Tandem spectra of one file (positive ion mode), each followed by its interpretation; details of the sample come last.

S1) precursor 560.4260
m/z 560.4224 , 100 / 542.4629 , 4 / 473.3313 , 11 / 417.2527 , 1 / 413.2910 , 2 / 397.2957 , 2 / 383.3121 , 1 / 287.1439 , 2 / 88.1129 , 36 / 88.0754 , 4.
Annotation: Fragments with one fitting formula: 88.1129 C5H14N+, 88.0754 C4H10NO+. No formula scored well. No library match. Eluted at 4.7 min.

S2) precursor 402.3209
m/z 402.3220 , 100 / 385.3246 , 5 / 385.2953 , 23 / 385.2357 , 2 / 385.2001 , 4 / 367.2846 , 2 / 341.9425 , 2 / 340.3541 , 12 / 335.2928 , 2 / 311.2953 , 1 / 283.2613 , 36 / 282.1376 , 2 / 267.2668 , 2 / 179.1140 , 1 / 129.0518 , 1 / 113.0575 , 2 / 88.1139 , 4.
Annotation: Tentative composition C22H44NO5+. Confidence 0.69. Eluted at 4.0 min.
Peak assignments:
267.2668 C18H35O+
283.2613 C18H35O2+
367.2846 C22H39O4+ (loss of H2O + NH3)
385.2953 C22H41O5+ (loss of NH3)
402.3220 C22H44NO5+ precursor

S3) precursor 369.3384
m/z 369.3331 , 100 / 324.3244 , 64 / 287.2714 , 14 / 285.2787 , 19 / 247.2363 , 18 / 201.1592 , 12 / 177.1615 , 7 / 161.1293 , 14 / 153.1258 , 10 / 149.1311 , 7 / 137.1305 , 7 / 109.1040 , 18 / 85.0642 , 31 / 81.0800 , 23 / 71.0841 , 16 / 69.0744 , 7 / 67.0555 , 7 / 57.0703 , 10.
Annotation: Tentative composition C23H45O3+. A better scan would help confirm this. Eluted at 4.0 min.

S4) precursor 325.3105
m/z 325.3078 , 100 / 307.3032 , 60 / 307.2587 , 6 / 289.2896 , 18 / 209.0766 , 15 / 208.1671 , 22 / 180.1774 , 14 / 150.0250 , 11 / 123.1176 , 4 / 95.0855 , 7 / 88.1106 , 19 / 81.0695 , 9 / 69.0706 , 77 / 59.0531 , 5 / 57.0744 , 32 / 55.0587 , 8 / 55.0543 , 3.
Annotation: Tentative composition C21H41O2+. Eluted at 4.3 min.

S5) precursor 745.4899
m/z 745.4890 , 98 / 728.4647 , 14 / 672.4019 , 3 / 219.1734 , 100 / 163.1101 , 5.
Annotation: [M+NH4]+ of C44H61N3O6; best candidate, uncertain: CC(C)(C)c1cc(Cn2c(=O)n(Cc3cc(C(C)(C)C)c(O)c(C(C)(C)C)c3)c(=O)n(Cc3cc(C(C)(C)C)c(O)c(C(C)(C)C)c3)c2=O)ccc1O. Likely class: Benzene and substituted derivatives. Confidence 0.67. Eluted at 4.3 min.
Chance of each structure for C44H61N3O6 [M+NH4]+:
CC(C)(C)c1cc(Cn2c(=O)n(Cc3cc(C(C)(C)C)c(O)c(C(C)(C)C)c3)c(=O)n(Cc3cc(C(C)(C)C)c(O)c(C(C)(C)C)c3)c2=O)ccc1O 0.67
something else 0.33
Peak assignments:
219.1734 C15H23O+
728.4647 C44H62N3O6+ (loss of NH3)
745.4890 C44H65N4O6+ precursor

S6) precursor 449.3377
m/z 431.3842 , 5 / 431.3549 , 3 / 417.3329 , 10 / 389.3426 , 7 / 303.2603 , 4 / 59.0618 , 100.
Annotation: Tentative composition C26H45N2O4+. A better scan would help confirm this. Eluted at 3.8 min.

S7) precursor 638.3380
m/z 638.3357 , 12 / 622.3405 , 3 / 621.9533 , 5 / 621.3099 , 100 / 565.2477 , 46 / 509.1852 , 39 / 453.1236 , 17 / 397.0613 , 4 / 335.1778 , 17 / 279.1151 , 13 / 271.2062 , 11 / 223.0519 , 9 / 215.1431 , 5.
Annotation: Tentative composition C33H54NO7P2+. Confidence 0.59. Eluted at 4.7 min.
Chance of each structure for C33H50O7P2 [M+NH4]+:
CC(C)(C)c1ccc(OP2OCC3(CO2)COP(=O)(Oc2ccc(C(C)(C)C)cc2C(C)(C)C)OC3)c(C(C)(C)C)c1 0.39
something else 0.61
Peak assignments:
215.1431 C15H19O+
223.0519 C11H12O3P+
271.2062 C19H27O+
397.0613 C17H19O7P2+
453.1236 C21H27O7P2+
509.1852 C25H35O7P2+
565.2477 C29H43O7P2+ (loss of C4H11N)
621.3099 C33H51O7P2+ (loss of NH3)
638.3357 C33H54NO7P2+ precursor

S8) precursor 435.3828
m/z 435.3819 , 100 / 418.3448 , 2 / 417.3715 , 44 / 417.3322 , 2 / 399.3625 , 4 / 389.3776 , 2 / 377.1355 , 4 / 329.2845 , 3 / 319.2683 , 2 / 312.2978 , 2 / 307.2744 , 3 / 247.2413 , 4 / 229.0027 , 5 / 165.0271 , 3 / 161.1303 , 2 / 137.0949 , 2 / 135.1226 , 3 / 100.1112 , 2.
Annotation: Ion C28H51O3+, likely [M+H]+ of C28H50O3; structure open. Confidence 0.75. Eluted at 4.0 min.
Peak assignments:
247.2413 C18H31+
389.3776 C27H49O+ (loss of CH2O2)
399.3625 C28H47O+ (loss of 2 H2O)
417.3715 C28H49O2+ (loss of H2O)
435.3819 C28H51O3+ precursor

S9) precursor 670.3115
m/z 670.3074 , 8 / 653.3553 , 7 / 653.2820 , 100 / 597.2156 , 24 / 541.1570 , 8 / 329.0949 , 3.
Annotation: Losses from the precursor: NH3 to 653.2820. Candidate ion formulas, none certain: C36H45N3NaO8+ (84% of fragment height). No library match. Eluted at 3.8 min.

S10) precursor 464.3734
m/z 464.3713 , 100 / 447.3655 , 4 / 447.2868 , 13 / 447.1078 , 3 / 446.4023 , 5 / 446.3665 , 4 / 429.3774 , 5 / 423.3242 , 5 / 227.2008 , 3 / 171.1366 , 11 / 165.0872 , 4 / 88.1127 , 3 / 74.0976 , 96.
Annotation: Tentative composition C28H50NO4+. A better scan would help confirm this. Eluted at 3.9 min.

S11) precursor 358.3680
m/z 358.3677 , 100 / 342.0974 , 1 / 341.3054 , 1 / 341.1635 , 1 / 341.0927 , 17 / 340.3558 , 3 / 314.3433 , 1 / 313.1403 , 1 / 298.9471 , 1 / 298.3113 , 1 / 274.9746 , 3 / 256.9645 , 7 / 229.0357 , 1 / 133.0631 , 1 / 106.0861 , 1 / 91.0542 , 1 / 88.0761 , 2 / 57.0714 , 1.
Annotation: Tentative composition C22H48NO2+. Eluted at 3.8 min.

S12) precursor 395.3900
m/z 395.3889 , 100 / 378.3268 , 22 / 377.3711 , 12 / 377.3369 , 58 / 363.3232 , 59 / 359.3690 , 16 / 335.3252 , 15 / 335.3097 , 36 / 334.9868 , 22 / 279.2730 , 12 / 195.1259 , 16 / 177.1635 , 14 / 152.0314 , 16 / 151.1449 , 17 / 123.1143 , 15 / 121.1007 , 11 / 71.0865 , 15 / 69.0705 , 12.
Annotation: Tentative composition C26H51O2+. A better scan would help confirm this. Eluted at 4.0 min.

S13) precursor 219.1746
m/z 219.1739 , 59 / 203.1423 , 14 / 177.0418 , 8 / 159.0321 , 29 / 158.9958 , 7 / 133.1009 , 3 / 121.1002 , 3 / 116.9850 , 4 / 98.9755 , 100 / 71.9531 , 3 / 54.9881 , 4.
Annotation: Composition C15H23O+; not identified further. A better scan would help confirm this. Some main peaks are unassigned, so the spectrum may be mixed. Eluted at 4.3 min.

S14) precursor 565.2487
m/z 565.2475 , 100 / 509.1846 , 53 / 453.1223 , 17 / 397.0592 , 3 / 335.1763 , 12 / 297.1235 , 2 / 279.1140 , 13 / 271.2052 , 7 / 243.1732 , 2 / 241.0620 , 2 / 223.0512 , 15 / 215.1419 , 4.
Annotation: Tentative composition C29H43O7P2+. Confidence 0.58. Eluted at 4.7 min.
Peak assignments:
215.1419 C15H19O+
223.0512 C11H12O3P+
241.0620 C11H14O4P+
271.2052 C19H27O+
279.1140 C15H20O3P+
397.0592 C17H19O7P2+
453.1223 C21H27O7P2+
509.1846 C25H35O7P2+ (loss of C4H8)
565.2475 C29H43O7P2+ precursor

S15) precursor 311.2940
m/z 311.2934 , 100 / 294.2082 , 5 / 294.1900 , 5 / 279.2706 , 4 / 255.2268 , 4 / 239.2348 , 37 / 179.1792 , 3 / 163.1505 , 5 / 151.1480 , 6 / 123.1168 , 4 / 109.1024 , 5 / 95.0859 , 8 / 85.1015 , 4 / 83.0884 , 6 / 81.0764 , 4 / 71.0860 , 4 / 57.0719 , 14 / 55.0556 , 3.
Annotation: Composition C20H39O2+; not identified further. A better scan would help confirm this. Confidence 0.95. Eluted at 4.0 min.
Peak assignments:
71.0860 C5H11+
85.1015 C6H13+
95.0859 C7H11+
123.1168 C9H15+
151.1480 C11H19+
179.1792 C13H23+
239.2348 C16H31O+ (loss of C4H8O)
311.2934 C20H39O2+ precursor

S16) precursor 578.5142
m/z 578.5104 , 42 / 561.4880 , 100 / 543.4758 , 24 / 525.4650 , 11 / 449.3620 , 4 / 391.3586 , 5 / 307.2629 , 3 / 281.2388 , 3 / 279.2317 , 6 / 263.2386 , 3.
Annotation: Ion C36H68NO4+, likely [M+NH4]+ of C36H64O4; structure open. Likely class: Fatty Acyls. Confidence 0.86. Eluted at 4.4 min.
Chance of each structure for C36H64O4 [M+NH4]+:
CCCCCCC1C=CC(CCCCCCCC(=O)O)C(C=CCCCCCCCC(=O)O)C1CCCCCC 0.30
CCCCCC=CCC1C(CCCCCC)C=CC(CCCCCCCC(=O)O)C1CCCCCCCC(=O)O 0.13
CCCCCC1C=CC(CCCCCCCCC(=O)O)C(C=CCCCCCCCCC(=O)O)C1CCCCC 0.09
something else 0.48
Peak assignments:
279.2317 C18H31O2+
391.3586 C26H47O2+
449.3620 C28H49O4+
525.4650 C36H61O2+ (loss of 2 H2O + NH3)
543.4758 C36H63O3+ (loss of H2O + NH3)
561.4880 C36H65O4+ (loss of NH3)
578.5104 C36H68NO4+ precursor

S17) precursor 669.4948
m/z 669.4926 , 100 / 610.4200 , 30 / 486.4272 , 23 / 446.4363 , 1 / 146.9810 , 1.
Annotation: A weak lead: SM 30:1;O2, C35H71N2O6P, [M+Na]+. Confidence 0.54. Eluted at 4.4 min.
Peak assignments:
610.4200 C32H62NNaO6P+ (loss of C3H9N)
669.4926 C35H71N2NaO6P+ precursor

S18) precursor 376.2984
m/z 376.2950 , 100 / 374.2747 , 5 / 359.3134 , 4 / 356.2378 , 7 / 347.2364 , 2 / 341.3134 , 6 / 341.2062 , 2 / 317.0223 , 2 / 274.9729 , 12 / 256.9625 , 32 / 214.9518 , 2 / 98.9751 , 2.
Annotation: Composition C22H43KNO+; not identified further. This ion alone may not settle the call. Eluted at 4.5 min.

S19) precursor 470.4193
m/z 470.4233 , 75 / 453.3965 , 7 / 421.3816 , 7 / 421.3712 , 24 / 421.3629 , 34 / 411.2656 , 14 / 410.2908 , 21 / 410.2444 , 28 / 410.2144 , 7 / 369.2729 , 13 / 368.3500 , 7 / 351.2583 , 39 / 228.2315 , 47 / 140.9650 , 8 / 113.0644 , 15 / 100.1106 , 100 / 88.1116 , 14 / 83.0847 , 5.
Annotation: Tentative composition C28H56NO4+. Eluted at 4.3 min.

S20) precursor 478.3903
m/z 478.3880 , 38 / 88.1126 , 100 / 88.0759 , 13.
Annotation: Tentative composition C29H52NO4+. Confidence 0.74. Eluted at 4.1 min.
Peak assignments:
88.0759 C4H10NO+
88.1126 C5H14N+
478.3880 C29H52NO4+ precursor

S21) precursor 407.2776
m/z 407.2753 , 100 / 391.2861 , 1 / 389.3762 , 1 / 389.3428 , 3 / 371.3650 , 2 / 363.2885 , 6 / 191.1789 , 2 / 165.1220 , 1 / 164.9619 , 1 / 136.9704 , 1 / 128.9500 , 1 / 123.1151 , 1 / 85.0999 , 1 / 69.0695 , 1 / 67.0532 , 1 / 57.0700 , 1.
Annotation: Tentative composition C22H40NaO5+. A better scan would help confirm this. Eluted at 4.0 min.

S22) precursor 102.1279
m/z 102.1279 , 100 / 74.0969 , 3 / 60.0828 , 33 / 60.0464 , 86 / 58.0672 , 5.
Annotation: Tentative composition C6H16N+. Eluted at 3.8 min.

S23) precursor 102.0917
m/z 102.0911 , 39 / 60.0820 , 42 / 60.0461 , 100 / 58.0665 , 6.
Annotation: Tentative composition C5H12NO+. Eluted at 4.5 min.

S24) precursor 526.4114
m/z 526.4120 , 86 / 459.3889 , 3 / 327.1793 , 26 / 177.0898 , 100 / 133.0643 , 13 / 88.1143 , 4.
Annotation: Candidate ion formulas, none certain: C30H56NO6+ (66% of fragment height). If C30H56NO6+: fragment formulas: 327.1793 C17H27O6+, 177.0898 C11H13O2+, 133.0643 C9H9O+. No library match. Eluted at 4.3 min.

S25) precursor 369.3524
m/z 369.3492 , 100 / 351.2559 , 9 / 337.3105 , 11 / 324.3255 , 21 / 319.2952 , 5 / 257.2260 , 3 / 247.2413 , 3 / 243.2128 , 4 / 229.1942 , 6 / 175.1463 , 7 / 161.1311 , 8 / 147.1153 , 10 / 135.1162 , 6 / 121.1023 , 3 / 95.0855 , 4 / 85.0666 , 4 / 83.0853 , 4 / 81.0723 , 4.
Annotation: Composition C27H45+; not identified further. Eluted at 4.2 min.

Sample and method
Sample origin: Homo sapiens
Study design: Serum lipidomics of patients with secondary progressive multiple sclerosis (SPMS) compared with benign multiple sclerosis (BMS). The aim is to find lipid biomarkers that distinguish SPMS from BMS. Pooled plasma, lipid standards and experiment pool runs serve as controls.
Preparation in this study: Serum lipid extraction.
Sample metadata: method: LC-QTOF positive mode; material: serum; clinical group: secondary progressive multiple sclerosis
Title: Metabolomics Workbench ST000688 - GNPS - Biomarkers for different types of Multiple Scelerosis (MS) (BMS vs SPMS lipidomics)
